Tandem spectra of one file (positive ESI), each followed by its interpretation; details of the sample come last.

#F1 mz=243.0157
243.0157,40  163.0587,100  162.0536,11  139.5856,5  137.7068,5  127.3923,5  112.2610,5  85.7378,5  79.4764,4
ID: Composition C9H8NO5S+; not identified further. The selected precursor is its M+1 isotope peak. Retention 1.4 min. Collision energy 30.

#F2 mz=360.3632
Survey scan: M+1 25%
360.3631,75 [C25H46N+ (precursor)]  240.2691,15 [C16H34N+]  119.0858,100 [C9H11+]  91.0546,2  58.0655,5 [C3H8N+]
ID: Tentatively (4-ethylphenyl)methyl-dimethyl-tetradecylazanium, CCCCCCCCCCCCCC[N+](C)(C)Cc1ccc(CC)cc1 or a related isomer (C25H46N, [M]+). Likely class: Benzene and substituted derivatives. Estimated probability 0.62. Retention 1.7 min. Collision energy 30.
Ranked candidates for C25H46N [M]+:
- (4-ethylphenyl)methyl-dimethyl-tetradecylazanium, CCCCCCCCCCCCCC[N+](C)(C)Cc1ccc(CC)cc1 (0.62)
- something else (0.38)

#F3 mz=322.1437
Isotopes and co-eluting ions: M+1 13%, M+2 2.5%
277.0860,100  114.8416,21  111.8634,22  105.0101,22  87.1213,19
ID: Losses from the precursor: C2H7N to 277.0860. Formula: undetermined. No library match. Retention 1.7 min. Collision energy 30.

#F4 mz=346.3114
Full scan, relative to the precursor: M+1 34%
346.3110,100 [C23H40NO+ (precursor)]  343.9849,2  254.2478,3 [C16H32NO+]  212.2372,13 [C14H30N+]  211.2062,3 [C14H27O+]  209.9053,1  202.8733,2  133.0653,13 [C9H9O+]  119.0861,2 [C9H11+]  105.0698,2 [C8H9+]  91.0542,8 [C7H7+]  58.0655,16 [C3H8N+]
ID: Likely formula C23H40NO ([M]+, ion C23H40NO+). Likely class: Benzene and substituted derivatives. Estimated probability 0.83. Retention 1.9 min. Collision energy 30.
Ranked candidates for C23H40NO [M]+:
- CCCCCCCCCCCC[N+](C)(C)Cc1ccc(C(C)=O)cc1 (in silico) (0.20)
- dodecyl-dimethyl-[(2R)-1-oxo-1-phenylpropan-2-yl]azanium, CCCCCCCCCCCC[N+](C)(C)C(C)C(=O)c1ccccc1 (0.03)
- something else (0.77)

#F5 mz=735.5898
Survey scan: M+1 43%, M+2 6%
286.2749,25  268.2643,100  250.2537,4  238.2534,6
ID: Formula candidates: C43H79N2O7+ 0.89. Assuming C43H79N2O7+: assigned ions: 286.2749 C17H36NO2+, 268.2643 C17H34NO+, 238.2534 C16H32N+. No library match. Retention 4.9 min. Collision energy 30.

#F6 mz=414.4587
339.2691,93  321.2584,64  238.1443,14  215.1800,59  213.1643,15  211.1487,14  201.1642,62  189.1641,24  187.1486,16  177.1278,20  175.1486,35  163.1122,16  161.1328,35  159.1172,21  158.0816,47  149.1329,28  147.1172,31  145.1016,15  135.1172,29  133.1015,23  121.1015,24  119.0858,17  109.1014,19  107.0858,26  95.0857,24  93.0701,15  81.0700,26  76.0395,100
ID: Fragments with one fitting formula: 163.1122 C11H15O+, 161.1328 C12H17+, 159.1172 C12H15+, 158.0816 C7H12NO3+, 149.1329 C11H17+, 147.1172 C11H15+, 145.1016 C11H13+, 135.1172 C10H15+, 133.1015 C10H13+, 121.1015 C9H13+, 119.0858 C9H11+, 109.1014 C8H13+, 107.0858 C8H11+, 95.0857 C7H11+, 93.0701 C7H9+, 81.0700 C6H9+, 76.0395 C2H6NO2+. Formula: undetermined. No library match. The spectrum may be mixed. Retention 4.9 min. Collision energy 30.

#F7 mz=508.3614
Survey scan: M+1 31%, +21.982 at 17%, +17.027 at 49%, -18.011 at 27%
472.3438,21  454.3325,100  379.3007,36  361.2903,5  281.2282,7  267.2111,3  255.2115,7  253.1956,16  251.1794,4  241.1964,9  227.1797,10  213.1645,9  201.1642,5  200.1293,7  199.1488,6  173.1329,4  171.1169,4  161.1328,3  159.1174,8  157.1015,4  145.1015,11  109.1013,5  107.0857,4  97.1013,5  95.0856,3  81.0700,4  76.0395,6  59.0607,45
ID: Fragments with one fitting formula: 159.1174 C12H15+, 145.1015 C11H13+, 109.1013 C8H13+, 76.0395 C2H6NO2+, 59.0607 C2H7N2+. Formula: undetermined. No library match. Retention 5.2 min. Collision energy 30.

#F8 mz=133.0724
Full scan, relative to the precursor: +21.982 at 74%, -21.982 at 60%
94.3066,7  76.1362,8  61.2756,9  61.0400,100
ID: Likely formula C3H8N4O2 ([M+H]+, ion C3H9N4O2+). This scan alone may not settle the call. Estimated probability 0.73. Retention 5.7 min. Collision energy 30.
Ranked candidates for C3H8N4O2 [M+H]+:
- methylenediurea, NC(=O)NCNC(N)=O (0.30)
- CN(CCNN=O)N=O (in silico) (0.03)
- something else (0.67)

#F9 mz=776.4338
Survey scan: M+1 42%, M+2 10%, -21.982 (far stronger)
776.4339,100 [C39H59N7NaO8+ (precursor)]  629.3651,33 [C30H50N6NaO7+]  532.3129,10  481.2471,3  435.2590,2 [C20H36N4NaO5+]  433.2467,1  417.2502,1  389.2530,9  382.1753,3  334.1754,2  290.1859,1  235.1056,1  194.0989,1  69.9262,1
ID: Likely formula C39H59N7O8 ([M+Na]+, ion C39H59N7NaO8+). Estimated probability 0.77. Retention 6.5 min. Collision energy 30.
Ranked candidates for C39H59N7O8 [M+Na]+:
- CC(C)C(N)C(=O)N1CCCC1C(=O)NC(C(=O)NC(C(=O)N1CCCC1C(=O)N1CCCC1C(=O)NC(Cc1ccccc1)C(=O)O)C(C)C)C(C)C (in silico) (0.14)
- something else (0.86)

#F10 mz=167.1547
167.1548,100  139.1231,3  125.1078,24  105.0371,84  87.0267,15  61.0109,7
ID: Tentative composition C10H19N2+. The spectrum may be mixed. Retention 6.7 min. Collision energy 30.

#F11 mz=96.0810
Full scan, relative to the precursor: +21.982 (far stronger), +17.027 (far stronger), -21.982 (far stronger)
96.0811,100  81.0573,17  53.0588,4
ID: Likely formula C6H9N ([M+H]+, ion C6H10N+). This scan alone may not settle the call. Estimated probability 0.88. Retention 6.9 min. Collision energy 30.
Ranked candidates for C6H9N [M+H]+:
- 2,5-Dimethyl-1H-pyrrole, Cc1ccc(C)[nH]1 (0.42)
- 2,4-dimethyl-1H-pyrrole, Cc1c[nH]c(C)c1 (0.05)
- 2,3-dimethyl-1H-pyrrole, Cc1cc[nH]c1C (0.05)
- 3,4-dimethyl-1H-pyrrole, Cc1c[nH]cc1C (0.03)
- something else (0.45)

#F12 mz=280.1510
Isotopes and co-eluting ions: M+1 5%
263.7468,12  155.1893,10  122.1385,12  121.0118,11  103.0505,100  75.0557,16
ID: Formula candidates: C10H22N3O6+ 0.57. Top candidate: [M+H]+ of C10H21N3O6. Assuming C10H22N3O6+: main product ions: 103.0505 C3H7N2O2+, 75.0557 C2H7N2O+. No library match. Retention 7.0 min. Collision energy 30.

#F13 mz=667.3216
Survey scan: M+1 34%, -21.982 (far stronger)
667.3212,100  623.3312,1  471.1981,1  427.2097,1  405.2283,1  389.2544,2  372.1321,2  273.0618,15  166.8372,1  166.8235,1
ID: Formula candidates: C34H48N2NaO10+ 0.18. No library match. Retention 7.2 min. Collision energy 30.

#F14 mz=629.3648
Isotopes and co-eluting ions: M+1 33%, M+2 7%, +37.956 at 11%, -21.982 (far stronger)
629.3651,100 [C30H50N6NaO7+ (precursor)]  585.3749,1 [C29H50N6NaO5+]  532.3120,16 [C25H43N5NaO6+]  516.3193,2 [C27H42N5O5+]  435.2591,5 [C20H36N4NaO5+]  433.2415,1 [C17H33N6O7+]  417.2477,1  389.2531,10  336.1905,2 [C15H27N3NaO4+]  334.1740,1  317.1966,1  290.1857,1  237.1214,1  138.0530,1 [C5H9NNaO2+]  69.9311,1  69.9263,3
ID: Tentatively CC(C)C(NC(=O)C1CCCN1)C(=O)NC(C(=O)NC(C(=O)N1CCCC1C(=O)N1CCCC1C(=O)O)C(C)C)C(C)C or a related isomer (C30H50N6O7, [M+Na]+). Likely class: Polypeptides. This ion alone may not settle the call. Estimated probability 0.59. Retention 7.2 min. Collision energy 30.

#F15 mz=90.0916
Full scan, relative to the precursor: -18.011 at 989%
72.0808,100 [C4H10N+]  52.5617,73
ID: Composition C4H12NO+; not identified further. This ion alone may not settle the call. Estimated probability 0.97. Retention 8.1 min. Collision energy 30.

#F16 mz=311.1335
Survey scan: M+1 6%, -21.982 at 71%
311.1334,100 [C11H20N4NaO5+ (precursor)]  254.1123,5 [C9H17N3NaO4+]  236.1013,2 [C9H15N3NaO3+]  212.0642,6 [C6H11N3NaO4+]  208.1066,13 [C8H15N3NaO2+]  95.1222,1
ID: Tentative composition C11H20N4NaO5+. Estimated probability 0.90. Retention 8.5 min. Collision energy 30.
Ranked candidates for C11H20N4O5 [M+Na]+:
- CC(N)C(=O)NC(C)C(=O)NC(C)C(=O)NCC(=O)O (0.16)
- CC(N)C(=O)NCCC(=O)NC(C)C(=O)NCC(=O)O (0.08)
- CC(C)C(N)C(=O)NCC(=O)NCC(=O)NCC(=O)O (in silico) (0.06)
- something else (0.70)

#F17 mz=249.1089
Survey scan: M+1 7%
249.1090,45 [C9H17N2O6+ (precursor)]  231.0977,17 [C9H15N2O5+]  203.1028,3  170.0449,9 [C7H8NO4+]  148.0609,82 [C5H10NO4+]  130.0501,15 [C5H8NO3+]  102.0552,8 [C4H8NO2+]  84.0448,11 [C4H6NO+]  74.0602,100 [C3H8NO+]  58.0654,5 [C3H8N+]  56.0498,7 [C3H6N+]
ID: Tentatively Thr-Glu, CC(O)C(N)C(=O)NC(CCC(=O)O)C(=O)O or a related isomer (C9H16N2O6, [M+H]+). Estimated probability 0.53. Retention 9.2 min. Collision energy 30.
Ranked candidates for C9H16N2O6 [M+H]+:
- Thr-Glu, CC(O)C(N)C(=O)NC(CCC(=O)O)C(=O)O (0.53)
- something else (0.47)

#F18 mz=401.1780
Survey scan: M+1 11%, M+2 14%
342.8976,3  280.9969,2  82.9798,2  59.0608,100 [C2H7N2+]
ID: Tentative composition C14H29N2O11+. Estimated probability 0.51. Retention 9.2 min. Collision energy 30.

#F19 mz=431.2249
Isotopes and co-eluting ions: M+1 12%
299.9509,2  206.2533,3  200.1864,4  103.1088,2  89.1075,100 [C4H13N2+]  72.0810,97 [C4H10N+]  66.9978,2
ID: Tentative composition C16H35N2O11+. This ion alone may not settle the call. Estimated probability 0.85. Retention 9.4 min. Collision energy 30.

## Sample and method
Sample origin: Homo sapiens
Acquired on: Thermo Q Exactive Plus Orbitrap
Method: HILIC, positive mode
Time: time point 18
Material: jejunum lumen supernatant
Sample: factor: Time point 18
Study: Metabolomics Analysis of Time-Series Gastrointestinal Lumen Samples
